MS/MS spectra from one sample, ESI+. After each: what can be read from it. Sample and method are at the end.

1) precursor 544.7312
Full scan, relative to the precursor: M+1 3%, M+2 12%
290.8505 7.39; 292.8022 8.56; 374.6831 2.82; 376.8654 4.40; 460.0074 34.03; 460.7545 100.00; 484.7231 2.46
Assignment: Reads as inorganic or metal-containing ion. (p = 0.65). Retention time: 667 s. Energy setting: 35.

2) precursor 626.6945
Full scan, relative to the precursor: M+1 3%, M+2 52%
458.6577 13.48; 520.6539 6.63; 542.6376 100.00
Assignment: Reads as inorganic or metal-containing ion. (p = 0.65). Retention time: 669 s. Energy setting: 35.

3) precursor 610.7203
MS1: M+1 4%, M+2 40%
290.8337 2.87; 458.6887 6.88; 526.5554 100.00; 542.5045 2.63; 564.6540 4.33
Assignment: Reads as inorganic or metal-containing ion. (p = 0.65). Retention time: 671 s. Energy setting: 35.

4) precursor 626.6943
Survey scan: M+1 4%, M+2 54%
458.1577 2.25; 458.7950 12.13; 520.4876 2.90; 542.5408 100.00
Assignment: Reads as inorganic or metal-containing ion. (p = 0.65). Retention time: 673 s. Energy setting: 35.

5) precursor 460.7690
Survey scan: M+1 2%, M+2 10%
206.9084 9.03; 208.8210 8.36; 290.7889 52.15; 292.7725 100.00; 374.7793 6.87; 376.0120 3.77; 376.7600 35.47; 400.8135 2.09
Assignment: Reads as inorganic or metal-containing ion. (p = 0.65). Retention time: 673 s. Energy setting: 35.

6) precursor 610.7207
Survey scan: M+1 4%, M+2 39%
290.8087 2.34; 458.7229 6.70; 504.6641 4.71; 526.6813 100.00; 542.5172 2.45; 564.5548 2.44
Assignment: Reads as inorganic or metal-containing ion. (p = 0.65). Retention time: 673 s. Energy setting: 35.

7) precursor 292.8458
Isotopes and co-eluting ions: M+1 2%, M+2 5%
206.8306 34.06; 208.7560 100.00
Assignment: Reads as inorganic or metal-containing ion. A better scan would help confirm this. (p = 0.78). Retention time: 675 s. Energy setting: 35.

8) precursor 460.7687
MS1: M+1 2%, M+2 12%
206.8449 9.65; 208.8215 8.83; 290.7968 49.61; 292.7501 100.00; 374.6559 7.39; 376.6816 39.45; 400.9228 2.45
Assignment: Reads as inorganic or metal-containing ion. (p = 0.65). Retention time: 675 s. Energy setting: 35.

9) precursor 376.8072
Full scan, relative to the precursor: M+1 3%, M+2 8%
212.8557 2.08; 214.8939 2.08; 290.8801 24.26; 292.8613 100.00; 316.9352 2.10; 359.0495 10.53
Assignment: Reads as inorganic or metal-containing ion. (p = 0.65). Retention time: 675 s. Energy setting: 35.

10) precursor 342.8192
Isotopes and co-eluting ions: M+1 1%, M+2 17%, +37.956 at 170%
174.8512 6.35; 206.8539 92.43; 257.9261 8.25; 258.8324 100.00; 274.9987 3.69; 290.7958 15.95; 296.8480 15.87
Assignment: Reads as inorganic or metal-containing ion. (p = 0.65). Retention time: 681 s. Energy setting: 35.

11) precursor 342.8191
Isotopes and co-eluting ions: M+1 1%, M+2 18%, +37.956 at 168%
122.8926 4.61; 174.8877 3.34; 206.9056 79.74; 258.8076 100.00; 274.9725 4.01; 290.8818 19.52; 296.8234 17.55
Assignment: Reads as inorganic or metal-containing ion. (p = 0.65). Retention time: 683 s. Energy setting: 35.

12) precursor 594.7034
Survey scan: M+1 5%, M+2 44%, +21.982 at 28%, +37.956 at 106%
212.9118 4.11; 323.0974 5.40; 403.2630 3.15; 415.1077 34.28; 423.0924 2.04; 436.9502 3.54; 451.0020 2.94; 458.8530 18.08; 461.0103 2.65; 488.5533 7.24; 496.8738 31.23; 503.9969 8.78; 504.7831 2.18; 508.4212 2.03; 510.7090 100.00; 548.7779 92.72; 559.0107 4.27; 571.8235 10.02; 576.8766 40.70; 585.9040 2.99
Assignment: Reads as inorganic or metal-containing ion. (p = 0.65). Retention time: 686 s. Energy setting: 35.

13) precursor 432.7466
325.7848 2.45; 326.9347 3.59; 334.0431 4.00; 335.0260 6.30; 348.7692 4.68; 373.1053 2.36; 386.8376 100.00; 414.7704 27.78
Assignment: Reads as inorganic or metal-containing ion. (p = 0.65). Retention time: 688 s. Energy setting: 35.

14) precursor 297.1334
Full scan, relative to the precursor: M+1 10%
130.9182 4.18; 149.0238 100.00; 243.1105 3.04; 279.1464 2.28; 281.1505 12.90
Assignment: Formula candidates: C15H21O6+ (score 0.55, explains 44%). If right, neutral C15H20O6, [M+H]+. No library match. Retention time: 696 s. Energy setting: 35.

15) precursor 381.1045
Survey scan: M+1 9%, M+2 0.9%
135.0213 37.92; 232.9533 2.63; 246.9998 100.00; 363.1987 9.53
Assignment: Formula candidates: C13H22N2O9P+ (score 0.16, explains 67%). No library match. Retention time: 697 s. Energy setting: 35.

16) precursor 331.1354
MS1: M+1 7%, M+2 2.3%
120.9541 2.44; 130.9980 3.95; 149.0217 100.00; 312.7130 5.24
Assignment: Formula candidates: C13H24NaO8+ (score 0.21, explains 59%). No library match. Retention time: 732 s. Energy setting: 35.

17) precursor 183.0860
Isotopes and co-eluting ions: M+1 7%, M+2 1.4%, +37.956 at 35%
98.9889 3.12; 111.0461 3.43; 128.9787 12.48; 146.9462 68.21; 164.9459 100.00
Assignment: Best ion formula, uncertain: C6H15O6+. Much of the strong signal is not assigned to this ion. Retention time: 732 s. Energy setting: 35.

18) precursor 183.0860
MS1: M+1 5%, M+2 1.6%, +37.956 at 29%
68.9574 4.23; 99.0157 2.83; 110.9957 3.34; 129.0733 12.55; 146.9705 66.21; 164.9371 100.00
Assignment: Best ion formula, uncertain: C6H15O6+. Much of the strong signal is not assigned to this ion. Retention time: 733 s. Energy setting: 35.

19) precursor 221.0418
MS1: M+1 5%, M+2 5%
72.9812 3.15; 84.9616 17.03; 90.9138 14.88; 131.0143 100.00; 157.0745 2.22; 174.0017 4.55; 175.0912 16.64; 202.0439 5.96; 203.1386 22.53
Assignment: Best ion formula, uncertain: C6H14KO6+. This ion alone may not settle the call. Much of the strong signal is not assigned to this ion. Retention time: 736 s. Energy setting: 35.

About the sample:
Listed for the study as a whole: Petroselinum crispum, blank sample
MS platform: LTQ-FT (Thermo Fisher Scientific)
Sample: tissue: root; cultivar: Paramount; organism: Petroselinum crispum; treatment: cultivation shelf grown, 15N labeled
Study: LC-MS analysis of parsley
